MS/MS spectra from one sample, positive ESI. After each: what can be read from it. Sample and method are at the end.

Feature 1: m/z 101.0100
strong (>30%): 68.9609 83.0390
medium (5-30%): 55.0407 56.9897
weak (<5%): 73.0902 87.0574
Reads as inorganic or metal-containing ion. This scan alone may not settle the call. Estimated probability 0.78. Observed at 1.6 min.

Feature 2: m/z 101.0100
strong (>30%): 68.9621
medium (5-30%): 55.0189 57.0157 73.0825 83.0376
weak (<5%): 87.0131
Reads as inorganic or metal-containing ion. This scan alone may not settle the call. Estimated probability 0.78. Observed at 1.6 min.

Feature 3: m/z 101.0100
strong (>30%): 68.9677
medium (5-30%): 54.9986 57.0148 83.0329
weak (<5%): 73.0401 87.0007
Reads as inorganic or metal-containing ion. This scan alone may not settle the call. Estimated probability 0.78. Observed at 1.6 min.

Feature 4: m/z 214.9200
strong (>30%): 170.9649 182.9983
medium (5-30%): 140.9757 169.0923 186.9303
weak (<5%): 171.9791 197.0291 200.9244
Reads as inorganic or metal-containing ion. This scan alone may not settle the call. Estimated probability 0.78. Observed at 1.6 min.

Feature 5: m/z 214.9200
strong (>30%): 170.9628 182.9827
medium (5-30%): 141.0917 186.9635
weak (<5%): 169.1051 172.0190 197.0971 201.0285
Reads as inorganic or metal-containing ion. This scan alone may not settle the call. Estimated probability 0.78. Observed at 1.6 min.

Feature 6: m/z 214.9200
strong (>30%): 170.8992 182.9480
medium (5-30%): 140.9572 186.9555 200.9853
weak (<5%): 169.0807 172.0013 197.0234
Reads as inorganic or metal-containing ion. This scan alone may not settle the call. Estimated probability 0.78. Observed at 1.6 min.

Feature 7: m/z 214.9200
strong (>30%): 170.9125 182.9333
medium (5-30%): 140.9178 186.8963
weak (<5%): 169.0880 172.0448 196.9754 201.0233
Reads as inorganic or metal-containing ion. This scan alone may not settle the call. Estimated probability 0.78. Observed at 1.7 min.

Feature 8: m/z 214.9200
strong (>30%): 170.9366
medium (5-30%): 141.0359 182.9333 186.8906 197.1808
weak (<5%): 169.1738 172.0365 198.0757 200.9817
Reads as inorganic or metal-containing ion. This scan alone may not settle the call. Estimated probability 0.78. Observed at 1.7 min.

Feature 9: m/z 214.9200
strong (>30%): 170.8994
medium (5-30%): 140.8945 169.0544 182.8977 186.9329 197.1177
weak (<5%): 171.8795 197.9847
Reads as inorganic or metal-containing ion. Estimated probability 0.65. Observed at 1.7 min.

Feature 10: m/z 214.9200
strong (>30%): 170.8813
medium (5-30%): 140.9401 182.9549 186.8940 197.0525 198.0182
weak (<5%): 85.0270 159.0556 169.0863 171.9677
Reads as inorganic or metal-containing ion. Estimated probability 0.65. Observed at 1.7 min.

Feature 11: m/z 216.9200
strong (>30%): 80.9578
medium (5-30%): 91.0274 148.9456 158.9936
Reads as inorganic or metal-containing ion. This scan alone may not settle the call. Estimated probability 0.78. Observed at 1.8 min.

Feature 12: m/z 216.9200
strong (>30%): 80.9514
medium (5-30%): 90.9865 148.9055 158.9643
Reads as inorganic or metal-containing ion. Estimated probability 0.80. Observed at 1.8 min.

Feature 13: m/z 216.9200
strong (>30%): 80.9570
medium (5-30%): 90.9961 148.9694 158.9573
Reads as inorganic or metal-containing ion. This scan alone may not settle the call. Estimated probability 0.78. Observed at 1.8 min.

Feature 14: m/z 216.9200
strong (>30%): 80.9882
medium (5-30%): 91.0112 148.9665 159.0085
Reads as inorganic or metal-containing ion. This scan alone may not settle the call. Estimated probability 0.78. Observed at 1.8 min.

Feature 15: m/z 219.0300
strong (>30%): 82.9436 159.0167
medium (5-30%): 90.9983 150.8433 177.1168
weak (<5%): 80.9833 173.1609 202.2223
Reads as inorganic or metal-containing ion. This scan alone may not settle the call. Estimated probability 0.78. Observed at 1.8 min.

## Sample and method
Sample origin: Homo sapiens
MS platform: LTQ Orbitrap Velos (Thermo Scientific)
Material: maternal plasma
Dataset: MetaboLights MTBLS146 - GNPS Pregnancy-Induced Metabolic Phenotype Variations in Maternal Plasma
